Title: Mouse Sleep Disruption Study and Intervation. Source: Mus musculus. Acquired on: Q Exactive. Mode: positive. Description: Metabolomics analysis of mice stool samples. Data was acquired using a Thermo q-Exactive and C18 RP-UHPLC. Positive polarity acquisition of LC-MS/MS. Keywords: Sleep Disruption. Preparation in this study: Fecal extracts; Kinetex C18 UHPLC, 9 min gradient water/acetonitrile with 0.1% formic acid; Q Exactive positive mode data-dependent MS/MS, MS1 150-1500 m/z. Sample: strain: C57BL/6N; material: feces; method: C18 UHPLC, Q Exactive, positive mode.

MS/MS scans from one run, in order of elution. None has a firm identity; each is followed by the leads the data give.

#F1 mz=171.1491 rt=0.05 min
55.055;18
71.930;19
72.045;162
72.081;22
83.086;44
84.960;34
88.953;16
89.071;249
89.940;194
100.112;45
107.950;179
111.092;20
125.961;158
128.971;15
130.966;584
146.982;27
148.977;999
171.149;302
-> Ion formula probably C9H19N2O+. Much of the strong signal is not assigned to this ion.

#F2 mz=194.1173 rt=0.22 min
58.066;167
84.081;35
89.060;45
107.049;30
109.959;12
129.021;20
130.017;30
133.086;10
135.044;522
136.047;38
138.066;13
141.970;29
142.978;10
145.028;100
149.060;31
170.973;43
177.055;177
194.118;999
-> Precursor loses C3H9N to 135.044. Ion formula probably C11H16NO2+. Estimated probability 0.79.
Structure candidates for C11H16NO2 [M]+, most likely first: 16% (4-carboxyphenyl)methyl-trimethylazanium, C[N+](C)(C)Cc1ccc(C(=O)O)cc1 | 84% not listed

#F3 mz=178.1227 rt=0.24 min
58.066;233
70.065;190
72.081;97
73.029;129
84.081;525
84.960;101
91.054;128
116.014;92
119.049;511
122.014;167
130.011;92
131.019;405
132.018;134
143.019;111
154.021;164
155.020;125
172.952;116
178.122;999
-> Precursor loses C3H9N to 119.049. Likely formula C11H15NO ([M+H]+, ion C11H16NO+).

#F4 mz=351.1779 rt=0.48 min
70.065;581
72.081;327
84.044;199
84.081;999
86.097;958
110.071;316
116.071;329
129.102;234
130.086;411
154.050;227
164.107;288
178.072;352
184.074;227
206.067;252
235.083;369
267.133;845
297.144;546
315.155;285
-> Ion formula probably C14H27N2O8+. A better scan would help confirm this. Estimated probability 0.64.

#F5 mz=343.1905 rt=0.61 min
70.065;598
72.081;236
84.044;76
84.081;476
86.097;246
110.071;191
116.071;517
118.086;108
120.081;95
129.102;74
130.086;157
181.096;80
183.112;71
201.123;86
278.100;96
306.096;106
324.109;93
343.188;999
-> By mass alone: 120.081 C8H10N+, 118.086 C5H12NO2+, 116.071 C5H10NO2+, 86.097 C5H12N+, 84.081 C5H10N+, 84.044 C4H6NO+, 72.081 C4H10N+, 70.065 C4H8N+. Often a marker: 120.081 (phenylalanine immonium), 86.097 (leucine or isoleucine immonium), 84.081 (lysine or pipecolate immonium); isomers are possible.

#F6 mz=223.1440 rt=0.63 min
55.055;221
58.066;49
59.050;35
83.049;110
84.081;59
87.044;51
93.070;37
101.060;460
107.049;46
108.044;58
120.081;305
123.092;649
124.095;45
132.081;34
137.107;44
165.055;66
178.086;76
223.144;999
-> Precursor loses C2H7N to 178.086. Ion formula probably C12H19N2O2+. Estimated probability 0.70.

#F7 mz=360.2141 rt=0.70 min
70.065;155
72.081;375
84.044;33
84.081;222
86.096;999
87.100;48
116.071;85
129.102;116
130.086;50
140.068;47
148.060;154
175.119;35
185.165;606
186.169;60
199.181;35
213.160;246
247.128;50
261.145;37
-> [M+H]+ of C16H29N3O6; a weak lead is Leu-Val-Glu, CC(C)CC(N)C(=O)NC(C(=O)NC(CCC(=O)O)C(=O)O)C(C)C or something close to it. Class: Polypeptides. Estimated probability 0.50.
Structure candidates for C16H29N3O6 [M+H]+, most likely first: 8% Leu-Val-Glu, CC(C)CC(N)C(=O)NC(C(=O)NC(CCC(=O)O)C(=O)O)C(C)C | 6% Val-Leu-Glu, CC(C)CC(NC(=O)C(N)C(C)C)C(=O)NC(CCC(=O)O)C(=O)O | 86% not listed

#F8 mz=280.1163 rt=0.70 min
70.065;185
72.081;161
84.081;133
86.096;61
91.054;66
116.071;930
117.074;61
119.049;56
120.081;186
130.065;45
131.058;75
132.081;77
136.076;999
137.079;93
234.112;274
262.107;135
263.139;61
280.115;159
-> Precursor loses H2O to 262.107, CH2O2 to 234.112. Likely formula C14H17NO5 ([M+H]+, ion C14H18NO5+). Estimated probability 0.80.

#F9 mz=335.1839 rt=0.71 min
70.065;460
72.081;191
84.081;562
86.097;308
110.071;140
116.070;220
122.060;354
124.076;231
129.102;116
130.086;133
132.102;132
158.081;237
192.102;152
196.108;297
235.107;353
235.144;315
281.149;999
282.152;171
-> By mass alone: 116.070 C5H10NO2+, 86.097 C5H12N+, 84.081 C5H10N+, 72.081 C4H10N+, 70.065 C4H8N+. Often a marker: 86.097 (leucine or isoleucine immonium), 84.081 (lysine or pipecolate immonium), 70.065 (proline immonium); isomers are possible.

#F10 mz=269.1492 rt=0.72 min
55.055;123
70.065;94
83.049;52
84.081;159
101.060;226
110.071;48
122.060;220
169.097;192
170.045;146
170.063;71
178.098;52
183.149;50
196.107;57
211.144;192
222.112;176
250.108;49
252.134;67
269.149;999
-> Precursor loses C3H2O3 to 183.149. By mass alone: 84.081 C5H10N+, 70.065 C4H8N+, 55.055 C4H7+. Often a marker: 84.081 (lysine or pipecolate immonium), 70.065 (proline immonium); isomers are possible. Candidate ion formulas, none certain: C13H21N2O4+, score 0.85. The first would be C13H20N2O4 as [M+H]+.

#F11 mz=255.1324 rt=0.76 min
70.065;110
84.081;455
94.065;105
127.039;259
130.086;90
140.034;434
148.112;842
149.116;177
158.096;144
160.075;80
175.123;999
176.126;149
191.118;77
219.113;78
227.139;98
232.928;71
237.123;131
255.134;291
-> Precursor loses H2O to 237.123. [M+H]+ of C12H18N2O4; a weak lead is pyrraline, NC(CCCCn1c(C=O)ccc1CO)C(=O)O or something close to it. Estimated probability 0.51.
Structure candidates for C12H18N2O4 [M+H]+, most likely first: 19% pyrraline, NC(CCCCn1c(C=O)ccc1CO)C(=O)O | 81% not listed

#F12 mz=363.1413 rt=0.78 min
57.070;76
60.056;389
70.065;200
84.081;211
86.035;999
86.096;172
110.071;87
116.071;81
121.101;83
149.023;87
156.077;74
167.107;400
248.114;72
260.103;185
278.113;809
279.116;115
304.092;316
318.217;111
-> By mass alone: 121.101 C9H13+, 116.071 C5H10NO2+, 86.096 C5H12N+, 84.081 C5H10N+, 70.065 C4H8N+, 57.070 C4H9+. Often a marker: 86.096 (leucine or isoleucine immonium), 84.081 (lysine or pipecolate immonium), 70.065 (proline immonium); isomers are possible.

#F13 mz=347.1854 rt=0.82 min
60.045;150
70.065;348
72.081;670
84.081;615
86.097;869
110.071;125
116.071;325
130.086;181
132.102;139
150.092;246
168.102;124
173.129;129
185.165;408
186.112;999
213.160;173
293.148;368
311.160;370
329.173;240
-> By mass alone: 150.092 C9H12NO+, 116.071 C5H10NO2+, 86.097 C5H12N+, 84.081 C5H10N+, 72.081 C4H10N+, 70.065 C4H8N+, 60.045 C2H6NO+. Often a marker: 86.097 (leucine or isoleucine immonium), 84.081 (lysine or pipecolate immonium), 70.065 (proline immonium); isomers are possible.

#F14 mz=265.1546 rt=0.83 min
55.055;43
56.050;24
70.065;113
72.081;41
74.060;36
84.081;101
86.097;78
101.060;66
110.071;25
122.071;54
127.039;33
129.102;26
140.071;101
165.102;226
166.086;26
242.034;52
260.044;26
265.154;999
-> Likely formula C14H20N2O3 ([M+H]+, ion C14H21N2O3+). Estimated probability 0.74.

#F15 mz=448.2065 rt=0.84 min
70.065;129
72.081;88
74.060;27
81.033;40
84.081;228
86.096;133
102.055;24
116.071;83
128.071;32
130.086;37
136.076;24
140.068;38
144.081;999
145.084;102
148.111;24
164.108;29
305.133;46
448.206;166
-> By mass alone: 144.081 C10H10N+, 116.071 C5H10NO2+, 86.096 C5H12N+, 84.081 C5H10N+, 72.081 C4H10N+, 70.065 C4H8N+. Often a marker: 84.081 (lysine or pipecolate immonium); isomers are possible. Candidate ion formulas, none certain: C22H30N3O7+, score 0.20.

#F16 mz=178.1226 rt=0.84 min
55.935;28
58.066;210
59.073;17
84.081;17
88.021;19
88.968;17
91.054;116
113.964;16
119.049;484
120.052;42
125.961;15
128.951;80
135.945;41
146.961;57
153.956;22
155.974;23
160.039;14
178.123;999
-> Precursor loses C3H9N to 119.049. Likely trimethyl(phenacyl)azanium, C[N+](C)(C)CC(=O)c1ccccc1 (C11H16NO, [M]+). Estimated probability 0.75.
Structure candidates for C11H16NO [M]+, most likely first: 75% trimethyl(phenacyl)azanium, C[N+](C)(C)CC(=O)c1ccccc1 | 25% not listed

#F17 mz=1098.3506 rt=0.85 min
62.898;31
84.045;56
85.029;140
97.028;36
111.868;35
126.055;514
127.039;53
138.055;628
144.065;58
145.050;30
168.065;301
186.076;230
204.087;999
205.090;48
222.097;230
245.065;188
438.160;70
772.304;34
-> By mass alone: 144.065 C6H10NO3+, 85.029 C4H5O2+, 84.045 C4H6NO+.

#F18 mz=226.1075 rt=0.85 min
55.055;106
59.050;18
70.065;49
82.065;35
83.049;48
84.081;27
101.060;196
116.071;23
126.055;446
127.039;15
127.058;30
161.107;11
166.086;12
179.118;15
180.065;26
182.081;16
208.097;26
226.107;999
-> Likely formula C11H15NO4 ([M+H]+, ion C11H16NO4+). Estimated probability 0.87.
Structure candidates for C11H15NO4 [M+H]+, most likely first: 9% 5-(3-hydroxy-2-methyl-4-oxo-1-pyridinyl)pentanoic acid, Cc1c(O)c(=O)ccn1CCCCC(=O)O | 5% Cc1cc(O)cc(=O)n1CCCCC(=O)O (in silico) | 86% not listed

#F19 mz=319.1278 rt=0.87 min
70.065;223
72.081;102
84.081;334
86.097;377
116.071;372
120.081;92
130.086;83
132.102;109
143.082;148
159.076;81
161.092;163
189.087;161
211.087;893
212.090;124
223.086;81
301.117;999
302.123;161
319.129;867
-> Likely metal adduct ion. Estimated probability 0.55.

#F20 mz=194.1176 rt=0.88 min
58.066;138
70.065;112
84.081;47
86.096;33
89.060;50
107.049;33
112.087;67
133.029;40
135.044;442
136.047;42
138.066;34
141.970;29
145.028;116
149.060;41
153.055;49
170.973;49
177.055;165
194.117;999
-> Precursor loses C3H9N to 135.044. Ion formula probably C11H16NO2+. Estimated probability 0.79.
Structure candidates for C11H16NO2 [M]+, most likely first: 16% (4-carboxyphenyl)methyl-trimethylazanium, C[N+](C)(C)Cc1ccc(C(=O)O)cc1 | 84% not listed

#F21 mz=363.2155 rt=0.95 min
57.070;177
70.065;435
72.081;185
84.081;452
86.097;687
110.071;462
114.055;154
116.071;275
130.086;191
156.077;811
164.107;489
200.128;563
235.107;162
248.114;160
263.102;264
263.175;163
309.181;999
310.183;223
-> By mass alone: 116.071 C5H10NO2+, 114.055 C5H8NO2+, 86.097 C5H12N+, 84.081 C5H10N+, 72.081 C4H10N+, 70.065 C4H8N+, 57.070 C4H9+. Often a marker: 86.097 (leucine or isoleucine immonium), 84.081 (lysine or pipecolate immonium), 70.065 (proline immonium); isomers are possible.

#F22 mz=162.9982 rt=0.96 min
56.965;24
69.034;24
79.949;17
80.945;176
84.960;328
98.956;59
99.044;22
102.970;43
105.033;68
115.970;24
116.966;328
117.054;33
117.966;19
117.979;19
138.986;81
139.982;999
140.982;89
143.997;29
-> Likely inorganic or metal-containing ion. Estimated probability 0.80.

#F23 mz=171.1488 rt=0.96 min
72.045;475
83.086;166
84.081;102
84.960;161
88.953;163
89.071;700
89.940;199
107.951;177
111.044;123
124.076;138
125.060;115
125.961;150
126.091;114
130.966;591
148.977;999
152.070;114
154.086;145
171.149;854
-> Precursor loses C2H7N to 126.091. Likely formula C9H18N2O ([M+H]+, ion C9H19N2O+). Much of the strong signal is not assigned to this ion.

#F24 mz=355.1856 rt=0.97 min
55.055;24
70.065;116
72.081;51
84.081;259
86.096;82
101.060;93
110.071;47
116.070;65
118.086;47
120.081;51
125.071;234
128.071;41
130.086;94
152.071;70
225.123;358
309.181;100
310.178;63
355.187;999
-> Precursor loses CH2O2 to 309.181. Ion formula probably C17H27N2O6+. A better scan would help confirm this. Estimated probability 0.75.

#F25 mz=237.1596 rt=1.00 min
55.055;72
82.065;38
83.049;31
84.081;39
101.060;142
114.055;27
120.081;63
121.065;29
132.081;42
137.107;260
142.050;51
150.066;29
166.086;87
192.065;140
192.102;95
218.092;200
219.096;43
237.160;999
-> Precursor loses C2H7N to 192.102. Likely formula C13H20N2O2 ([M+H]+, ion C13H21N2O2+). A better scan would help confirm this. Estimated probability 0.91.
Structure candidates for C13H20N2O2 [M+H]+, most likely first: 17% N-(4-aminobutyl)-3-(2-hydroxyphenyl)propanamide, NCCCCNC(=O)CCc1ccccc1O | 16% N-(4-aminobutyl)-3-(4-hydroxyphenyl)propanimidic acid, NCCCCNC(=O)CCc1ccc(O)cc1 | 67% not listed
